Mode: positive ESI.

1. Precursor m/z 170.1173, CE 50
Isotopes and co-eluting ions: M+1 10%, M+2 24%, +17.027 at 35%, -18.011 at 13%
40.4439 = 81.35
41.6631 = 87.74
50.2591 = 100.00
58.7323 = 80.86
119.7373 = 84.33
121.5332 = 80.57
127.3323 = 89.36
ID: Ion formula probably C9H16NO2+. This scan alone may not settle the call. Much of the strong signal is not assigned to this ion. RT = 565 s

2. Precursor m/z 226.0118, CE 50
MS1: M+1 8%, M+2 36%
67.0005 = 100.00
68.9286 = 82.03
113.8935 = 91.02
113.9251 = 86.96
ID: Reads as inorganic or metal-containing ion. Estimated probability 0.65. RT = 494 s

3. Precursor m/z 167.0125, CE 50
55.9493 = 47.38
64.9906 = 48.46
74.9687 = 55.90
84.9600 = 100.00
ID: Reads as inorganic or metal-containing ion. Estimated probability 0.65. The spectrum may be mixed. RT = 530 s

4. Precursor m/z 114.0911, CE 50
44.0494 = 100.00 [C2H6N+ (loss of C4H6O)]
72.0808 = 43.41 [C4H10N+ (loss of C2H2O)]
107.0842 = 27.56
114.0916 = 65.92 [C6H12NO+ (precursor)]
ID: C6H12NO+; most likely C6H11NO as [M+H]+. No structure assigned. Estimated probability 0.86. The spectrum may be mixed. RT = 402 s.
Candidates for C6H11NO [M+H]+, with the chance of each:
  1-(2,3-dimethylaziridin-1-yl)ethanone, CC(=O)N1C(C)C1C: 0.09
  1-(2,2-dimethylaziridin-1-yl)ethanone, CC(=O)N1CC1(C)C: 0.06
  N-acetylpyrrolidine, CC(=O)N1CCCC1: 0.04
  other: 0.81

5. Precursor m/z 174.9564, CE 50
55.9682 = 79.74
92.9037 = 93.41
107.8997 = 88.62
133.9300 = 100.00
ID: Reads as inorganic or metal-containing ion. Estimated probability 0.65. RT = 502 s

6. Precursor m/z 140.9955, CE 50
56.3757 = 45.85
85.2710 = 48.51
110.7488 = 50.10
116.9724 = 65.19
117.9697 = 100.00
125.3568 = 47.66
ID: Reads as inorganic or metal-containing ion. This scan alone may not settle the call. Estimated probability 0.78. The spectrum may be mixed. RT = 546 s

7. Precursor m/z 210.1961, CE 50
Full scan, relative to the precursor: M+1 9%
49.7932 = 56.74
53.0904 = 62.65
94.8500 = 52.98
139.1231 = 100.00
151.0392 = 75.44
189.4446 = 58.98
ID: Ion formula probably C12H24N3+. Much of the strong signal is not assigned to this ion. RT = 491 s

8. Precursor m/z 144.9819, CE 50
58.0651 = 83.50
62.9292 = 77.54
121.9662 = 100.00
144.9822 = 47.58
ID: Reads as inorganic or metal-containing ion. This scan alone may not settle the call. Estimated probability 0.78. The spectrum may be mixed. RT = 551 s

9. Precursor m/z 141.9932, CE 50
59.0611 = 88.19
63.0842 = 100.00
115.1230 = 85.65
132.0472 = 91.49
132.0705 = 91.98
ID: Reads as inorganic or metal-containing ion. This scan alone may not settle the call. Estimated probability 0.78. The spectrum may be mixed. RT = 473 s

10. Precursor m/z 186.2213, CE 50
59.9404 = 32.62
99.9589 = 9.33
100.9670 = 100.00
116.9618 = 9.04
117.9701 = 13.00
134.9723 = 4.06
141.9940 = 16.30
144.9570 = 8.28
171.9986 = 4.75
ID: Ion formula probably C12H28N+. This spectrum alone may not be enough to confirm it. Much of the strong signal is not assigned to this ion. The spectrum may be mixed. RT = 479 s

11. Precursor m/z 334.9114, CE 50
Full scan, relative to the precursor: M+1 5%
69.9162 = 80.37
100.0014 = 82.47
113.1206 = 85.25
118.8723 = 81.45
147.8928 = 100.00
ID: Reads as inorganic or metal-containing ion. Estimated probability 0.65. RT = 393 s

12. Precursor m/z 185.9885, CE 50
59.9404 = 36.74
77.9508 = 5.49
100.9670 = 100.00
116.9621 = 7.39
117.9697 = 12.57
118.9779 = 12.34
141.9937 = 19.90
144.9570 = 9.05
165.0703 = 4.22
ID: Reads as inorganic or metal-containing ion. Estimated probability 0.80. The spectrum may be mixed. RT = 400 s

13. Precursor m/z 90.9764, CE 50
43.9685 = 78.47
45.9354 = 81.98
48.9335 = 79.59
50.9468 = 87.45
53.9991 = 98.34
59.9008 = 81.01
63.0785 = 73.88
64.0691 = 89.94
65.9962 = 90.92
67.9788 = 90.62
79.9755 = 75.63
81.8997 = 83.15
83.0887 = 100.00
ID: Reads as inorganic or metal-containing ion. Estimated probability 0.65. RT = 547 s

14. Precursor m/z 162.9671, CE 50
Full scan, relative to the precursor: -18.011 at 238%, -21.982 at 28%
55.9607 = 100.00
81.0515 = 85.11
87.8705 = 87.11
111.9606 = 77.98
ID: Reads as inorganic or metal-containing ion. Estimated probability 0.65. RT = 467 s

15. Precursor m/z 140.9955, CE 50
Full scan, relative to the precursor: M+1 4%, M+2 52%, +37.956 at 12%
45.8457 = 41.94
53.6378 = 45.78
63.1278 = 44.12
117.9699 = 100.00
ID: Reads as inorganic or metal-containing ion. This scan alone may not settle the call. Estimated probability 0.78. RT = 381 s

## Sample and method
Mass spectrometer: Thermo Orbitrap Exploris 240
Run type: blank
Project: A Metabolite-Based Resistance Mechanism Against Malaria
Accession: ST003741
